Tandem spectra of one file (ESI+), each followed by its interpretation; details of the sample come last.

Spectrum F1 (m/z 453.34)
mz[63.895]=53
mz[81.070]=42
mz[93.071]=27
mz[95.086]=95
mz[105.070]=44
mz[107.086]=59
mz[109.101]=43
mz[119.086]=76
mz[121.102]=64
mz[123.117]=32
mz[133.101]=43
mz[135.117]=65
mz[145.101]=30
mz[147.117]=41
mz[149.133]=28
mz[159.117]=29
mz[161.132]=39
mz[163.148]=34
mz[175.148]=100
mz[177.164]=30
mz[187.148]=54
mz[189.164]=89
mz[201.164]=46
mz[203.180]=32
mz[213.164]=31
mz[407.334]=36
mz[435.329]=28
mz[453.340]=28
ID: Fragments with one fitting formula: 163.148 C12H19+, 161.132 C12H17+, 119.086 C9H11+, 109.101 C8H13+, 107.086 C8H11+, 105.070 C8H9+, 95.086 C7H11+, 81.070 C6H9+. RT = 6.3 min

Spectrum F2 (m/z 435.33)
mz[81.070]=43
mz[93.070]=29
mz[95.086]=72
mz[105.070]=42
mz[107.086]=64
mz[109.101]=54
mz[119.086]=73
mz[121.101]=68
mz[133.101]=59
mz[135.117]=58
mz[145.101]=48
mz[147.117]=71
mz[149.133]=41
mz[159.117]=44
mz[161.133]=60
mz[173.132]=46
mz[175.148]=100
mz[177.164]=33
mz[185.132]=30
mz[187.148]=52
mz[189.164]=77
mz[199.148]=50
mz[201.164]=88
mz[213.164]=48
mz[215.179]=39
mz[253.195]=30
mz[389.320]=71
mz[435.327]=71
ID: Fragments with one fitting formula: 173.132 C13H17+, 161.133 C12H17+, 159.117 C12H15+, 119.086 C9H11+, 109.101 C8H13+, 107.086 C8H11+, 95.086 C7H11+, 81.070 C6H9+. RT = 6.4 min

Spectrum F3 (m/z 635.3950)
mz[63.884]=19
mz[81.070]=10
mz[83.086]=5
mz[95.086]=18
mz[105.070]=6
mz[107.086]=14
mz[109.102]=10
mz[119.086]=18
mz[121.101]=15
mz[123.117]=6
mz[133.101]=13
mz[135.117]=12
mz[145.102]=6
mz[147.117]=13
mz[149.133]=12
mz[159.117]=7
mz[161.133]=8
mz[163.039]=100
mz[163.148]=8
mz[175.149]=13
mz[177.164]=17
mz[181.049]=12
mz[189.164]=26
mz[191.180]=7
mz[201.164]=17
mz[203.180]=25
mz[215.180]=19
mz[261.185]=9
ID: Fragments with one fitting formula: 163.148 C12H19+, 161.133 C12H17+, 149.133 C11H17+, 119.086 C9H11+, 109.102 C8H13+, 107.086 C8H11+, 95.086 C7H11+, 81.070 C6H9+. RT = 6.4 min

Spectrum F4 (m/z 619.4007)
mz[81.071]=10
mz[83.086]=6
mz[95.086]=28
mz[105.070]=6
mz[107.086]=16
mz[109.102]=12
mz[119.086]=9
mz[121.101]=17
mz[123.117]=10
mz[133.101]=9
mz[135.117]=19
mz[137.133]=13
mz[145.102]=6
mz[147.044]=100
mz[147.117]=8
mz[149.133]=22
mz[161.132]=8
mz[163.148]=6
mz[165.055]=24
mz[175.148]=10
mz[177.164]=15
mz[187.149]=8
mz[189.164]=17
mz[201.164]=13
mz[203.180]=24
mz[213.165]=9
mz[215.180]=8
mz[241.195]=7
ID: Fragments with one fitting formula: 149.133 C11H17+, 137.133 C10H17+, 123.117 C9H15+, 119.086 C9H11+, 109.102 C8H13+, 107.086 C8H11+, 95.086 C7H11+, 81.071 C6H9+. RT = 6.4 min

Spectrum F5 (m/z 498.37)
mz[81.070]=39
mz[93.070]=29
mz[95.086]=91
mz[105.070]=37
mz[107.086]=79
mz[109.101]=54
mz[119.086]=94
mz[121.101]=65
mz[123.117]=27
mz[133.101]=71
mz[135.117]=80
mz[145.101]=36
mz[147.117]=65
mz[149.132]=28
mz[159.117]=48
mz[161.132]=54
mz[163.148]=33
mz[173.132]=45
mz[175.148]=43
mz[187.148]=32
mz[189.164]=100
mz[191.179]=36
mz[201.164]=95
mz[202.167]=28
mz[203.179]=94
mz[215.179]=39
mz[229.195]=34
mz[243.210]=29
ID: Fragments with one fitting formula: 173.132 C13H17+, 161.132 C12H17+, 159.117 C12H15+, 119.086 C9H11+, 109.101 C8H13+, 107.086 C8H11+, 95.086 C7H11+, 81.070 C6H9+. RT = 6.4 min

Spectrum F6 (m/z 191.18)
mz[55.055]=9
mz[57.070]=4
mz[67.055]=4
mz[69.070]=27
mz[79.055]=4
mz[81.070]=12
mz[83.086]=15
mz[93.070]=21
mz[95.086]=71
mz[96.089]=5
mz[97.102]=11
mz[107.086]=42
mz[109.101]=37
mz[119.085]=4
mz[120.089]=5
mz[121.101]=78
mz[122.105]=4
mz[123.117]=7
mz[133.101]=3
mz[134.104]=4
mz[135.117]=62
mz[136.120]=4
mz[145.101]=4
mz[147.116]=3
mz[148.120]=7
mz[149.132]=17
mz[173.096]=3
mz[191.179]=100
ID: Fragments with one fitting formula: 149.132 C11H17+, 109.101 C8H13+, 107.086 C8H11+, 95.086 C7H11+, 93.070 C7H9+, 83.086 C6H11+, 81.070 C6H9+, 69.070 C5H9+. RT = 6.4 min

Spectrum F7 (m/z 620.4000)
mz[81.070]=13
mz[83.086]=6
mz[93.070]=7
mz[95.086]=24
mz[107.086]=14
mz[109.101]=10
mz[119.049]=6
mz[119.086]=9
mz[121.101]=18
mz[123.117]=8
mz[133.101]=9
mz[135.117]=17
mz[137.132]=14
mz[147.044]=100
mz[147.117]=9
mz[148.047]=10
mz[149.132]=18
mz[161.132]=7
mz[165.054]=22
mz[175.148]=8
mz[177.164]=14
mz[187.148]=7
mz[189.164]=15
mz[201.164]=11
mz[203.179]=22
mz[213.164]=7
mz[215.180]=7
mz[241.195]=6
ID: Fragments with one fitting formula: 149.132 C11H17+, 137.132 C10H17+, 123.117 C9H15+, 119.086 C9H11+, 109.101 C8H13+, 107.086 C8H11+, 95.086 C7H11+, 81.070 C6H9+. RT = 6.4 min

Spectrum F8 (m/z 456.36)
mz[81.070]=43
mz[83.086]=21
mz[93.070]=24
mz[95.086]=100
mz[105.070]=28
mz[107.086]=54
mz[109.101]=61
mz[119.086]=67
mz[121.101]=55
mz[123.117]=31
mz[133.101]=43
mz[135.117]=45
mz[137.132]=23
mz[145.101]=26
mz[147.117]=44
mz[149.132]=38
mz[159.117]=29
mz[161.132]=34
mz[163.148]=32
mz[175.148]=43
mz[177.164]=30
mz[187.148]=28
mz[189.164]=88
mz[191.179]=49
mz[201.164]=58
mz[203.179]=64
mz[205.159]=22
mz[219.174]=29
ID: Fragments with one fitting formula: 163.148 C12H19+, 161.132 C12H17+, 149.132 C11H17+, 119.086 C9H11+, 109.101 C8H13+, 107.086 C8H11+, 95.086 C7H11+, 81.070 C6H9+. RT = 6.4 min

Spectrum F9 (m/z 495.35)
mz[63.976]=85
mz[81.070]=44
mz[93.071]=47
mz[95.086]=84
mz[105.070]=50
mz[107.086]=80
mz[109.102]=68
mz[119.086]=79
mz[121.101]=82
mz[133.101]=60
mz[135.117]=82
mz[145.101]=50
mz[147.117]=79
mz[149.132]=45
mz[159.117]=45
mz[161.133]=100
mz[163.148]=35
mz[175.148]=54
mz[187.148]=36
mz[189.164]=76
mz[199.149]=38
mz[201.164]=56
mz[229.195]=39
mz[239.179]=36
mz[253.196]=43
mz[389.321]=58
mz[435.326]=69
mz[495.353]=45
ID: Fragments with one fitting formula: 161.133 C12H17+, 159.117 C12H15+, 119.086 C9H11+, 109.102 C8H13+, 107.086 C8H11+, 105.070 C8H9+, 95.086 C7H11+, 93.071 C7H9+. RT = 6.4 min

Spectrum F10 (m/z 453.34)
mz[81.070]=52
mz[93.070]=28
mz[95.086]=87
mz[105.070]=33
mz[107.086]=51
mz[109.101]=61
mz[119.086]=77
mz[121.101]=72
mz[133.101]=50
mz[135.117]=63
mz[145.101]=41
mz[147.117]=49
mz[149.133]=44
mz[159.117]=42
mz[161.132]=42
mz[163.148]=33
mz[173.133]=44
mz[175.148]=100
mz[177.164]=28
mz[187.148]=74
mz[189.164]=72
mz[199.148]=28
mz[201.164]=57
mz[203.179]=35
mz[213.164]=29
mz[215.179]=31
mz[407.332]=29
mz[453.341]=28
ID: Fragments with one fitting formula: 173.133 C13H17+, 159.117 C12H15+, 149.133 C11H17+, 119.086 C9H11+, 109.101 C8H13+, 107.086 C8H11+, 95.086 C7H11+, 81.070 C6H9+. RT = 6.4 min

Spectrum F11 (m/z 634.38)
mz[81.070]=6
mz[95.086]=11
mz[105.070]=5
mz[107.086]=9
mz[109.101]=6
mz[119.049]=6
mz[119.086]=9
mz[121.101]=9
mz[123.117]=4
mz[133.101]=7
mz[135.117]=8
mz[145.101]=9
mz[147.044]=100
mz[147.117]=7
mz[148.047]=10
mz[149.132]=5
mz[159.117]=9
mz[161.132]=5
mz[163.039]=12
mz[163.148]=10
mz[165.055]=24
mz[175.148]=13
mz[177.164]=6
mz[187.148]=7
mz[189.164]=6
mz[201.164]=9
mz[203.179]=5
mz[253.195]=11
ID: Ion formula probably C39H53O7+. What was isolated is the M+1 isotope of that ion. RT = 6.4 min

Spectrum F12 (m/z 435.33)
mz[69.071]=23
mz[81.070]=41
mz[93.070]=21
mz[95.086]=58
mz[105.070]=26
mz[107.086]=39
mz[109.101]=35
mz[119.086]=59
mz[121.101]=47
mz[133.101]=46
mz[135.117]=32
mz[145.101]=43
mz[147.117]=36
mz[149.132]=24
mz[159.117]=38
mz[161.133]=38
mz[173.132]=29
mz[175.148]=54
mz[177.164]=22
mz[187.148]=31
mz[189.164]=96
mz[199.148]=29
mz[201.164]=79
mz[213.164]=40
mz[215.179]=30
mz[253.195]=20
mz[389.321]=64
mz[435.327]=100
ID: Fragments with one fitting formula: 173.132 C13H17+, 161.133 C12H17+, 159.117 C12H15+, 119.086 C9H11+, 109.101 C8H13+, 107.086 C8H11+, 95.086 C7H11+, 81.070 C6H9+. RT = 6.4 min

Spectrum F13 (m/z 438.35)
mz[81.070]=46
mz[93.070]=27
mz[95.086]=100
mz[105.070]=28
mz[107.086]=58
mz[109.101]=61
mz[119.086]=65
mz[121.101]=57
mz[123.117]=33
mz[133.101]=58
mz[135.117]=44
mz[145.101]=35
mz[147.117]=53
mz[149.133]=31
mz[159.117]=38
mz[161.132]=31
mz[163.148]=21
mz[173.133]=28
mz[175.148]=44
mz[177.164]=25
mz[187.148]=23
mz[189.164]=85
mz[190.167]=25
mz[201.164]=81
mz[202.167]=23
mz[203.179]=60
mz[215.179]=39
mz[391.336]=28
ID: Fragments with one fitting formula: 161.132 C12H17+, 159.117 C12H15+, 123.117 C9H15+, 119.086 C9H11+, 109.101 C8H13+, 107.086 C8H11+, 95.086 C7H11+, 81.070 C6H9+. RT = 6.5 min

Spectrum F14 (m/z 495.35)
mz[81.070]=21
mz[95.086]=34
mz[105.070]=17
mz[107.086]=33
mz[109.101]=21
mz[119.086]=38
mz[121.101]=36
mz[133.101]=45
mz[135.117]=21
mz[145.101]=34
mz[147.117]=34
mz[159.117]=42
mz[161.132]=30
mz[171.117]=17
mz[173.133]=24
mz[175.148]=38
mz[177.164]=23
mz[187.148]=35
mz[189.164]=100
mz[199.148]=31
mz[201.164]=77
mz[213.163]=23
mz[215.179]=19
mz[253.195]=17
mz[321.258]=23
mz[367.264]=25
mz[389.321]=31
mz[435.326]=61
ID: Fragments with one fitting formula: 173.133 C13H17+, 161.132 C12H17+, 159.117 C12H15+, 119.086 C9H11+, 109.101 C8H13+, 107.086 C8H11+, 95.086 C7H11+, 81.070 C6H9+. RT = 6.5 min

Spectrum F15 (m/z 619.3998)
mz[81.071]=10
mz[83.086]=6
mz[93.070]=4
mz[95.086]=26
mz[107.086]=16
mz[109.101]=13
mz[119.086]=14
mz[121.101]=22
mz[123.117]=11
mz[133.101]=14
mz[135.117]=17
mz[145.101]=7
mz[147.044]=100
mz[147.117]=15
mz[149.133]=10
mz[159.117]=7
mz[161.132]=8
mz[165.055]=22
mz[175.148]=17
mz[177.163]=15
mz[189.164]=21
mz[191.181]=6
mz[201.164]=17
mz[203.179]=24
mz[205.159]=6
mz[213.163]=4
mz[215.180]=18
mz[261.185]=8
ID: Fragments with one fitting formula: 161.132 C12H17+, 149.133 C11H17+, 123.117 C9H15+, 119.086 C9H11+, 109.101 C8H13+, 107.086 C8H11+, 95.086 C7H11+, 81.071 C6H9+. RT = 6.5 min

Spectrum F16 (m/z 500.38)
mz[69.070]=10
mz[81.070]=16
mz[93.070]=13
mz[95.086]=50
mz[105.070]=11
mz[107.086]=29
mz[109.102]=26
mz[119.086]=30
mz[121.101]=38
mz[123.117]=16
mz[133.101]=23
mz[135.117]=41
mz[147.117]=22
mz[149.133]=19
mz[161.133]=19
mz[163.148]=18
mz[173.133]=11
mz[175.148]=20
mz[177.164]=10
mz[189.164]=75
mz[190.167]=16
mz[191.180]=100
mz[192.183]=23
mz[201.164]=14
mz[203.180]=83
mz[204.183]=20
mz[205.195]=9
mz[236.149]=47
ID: Ion formula probably C32H51O4+. What was isolated is the M+1 isotope of that ion. RT = 6.5 min

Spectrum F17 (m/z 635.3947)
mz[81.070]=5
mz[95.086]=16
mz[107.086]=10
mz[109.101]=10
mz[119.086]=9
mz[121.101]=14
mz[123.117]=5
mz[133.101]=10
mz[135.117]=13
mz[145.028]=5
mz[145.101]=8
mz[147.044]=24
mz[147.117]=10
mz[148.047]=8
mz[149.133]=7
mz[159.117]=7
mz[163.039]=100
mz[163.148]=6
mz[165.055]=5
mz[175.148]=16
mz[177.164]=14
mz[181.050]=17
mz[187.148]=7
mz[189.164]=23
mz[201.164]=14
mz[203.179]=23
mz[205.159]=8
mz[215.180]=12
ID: Fragments with one fitting formula: 163.148 C12H19+, 159.117 C12H15+, 149.133 C11H17+, 119.086 C9H11+, 109.101 C8H13+, 107.086 C8H11+, 95.086 C7H11+, 81.070 C6H9+. RT = 6.5 min

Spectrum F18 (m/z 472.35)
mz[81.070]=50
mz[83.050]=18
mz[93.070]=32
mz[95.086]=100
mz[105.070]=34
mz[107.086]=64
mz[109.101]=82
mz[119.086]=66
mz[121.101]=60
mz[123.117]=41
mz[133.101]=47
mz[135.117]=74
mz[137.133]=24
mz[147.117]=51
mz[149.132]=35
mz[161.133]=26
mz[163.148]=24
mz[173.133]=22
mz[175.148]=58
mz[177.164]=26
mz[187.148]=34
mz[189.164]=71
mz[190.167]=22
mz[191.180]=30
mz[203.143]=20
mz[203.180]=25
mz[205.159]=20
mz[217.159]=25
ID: The ion is C30H47O4+. What was isolated is the M+1 isotope of that ion. RT = 6.5 min

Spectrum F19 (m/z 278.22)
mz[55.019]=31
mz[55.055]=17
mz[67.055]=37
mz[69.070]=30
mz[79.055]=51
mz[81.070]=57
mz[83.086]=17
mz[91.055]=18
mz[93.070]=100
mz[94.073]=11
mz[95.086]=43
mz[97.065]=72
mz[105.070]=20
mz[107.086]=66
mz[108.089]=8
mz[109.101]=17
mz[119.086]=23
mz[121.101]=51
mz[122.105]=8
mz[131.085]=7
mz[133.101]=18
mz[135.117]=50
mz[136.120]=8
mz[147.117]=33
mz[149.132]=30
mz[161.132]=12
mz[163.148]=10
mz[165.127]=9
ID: Ion formula probably C18H29O2+. What was isolated is the M+1 isotope of that ion. RT = 6.5 min

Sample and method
Species: Euphorbiaceae
Instrument: Q-Exactive Plus
Preparation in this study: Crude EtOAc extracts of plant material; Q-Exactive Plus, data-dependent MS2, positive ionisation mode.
Sample: material: plant crude extract; setting: New Caledonia; extract: ethyl acetate; method: Q-Exactive Plus, ddMS2, positive mode
Project: New Caledonian Euphorbiaceae part1
Keywords: euphorbiaceae, new-caledonia
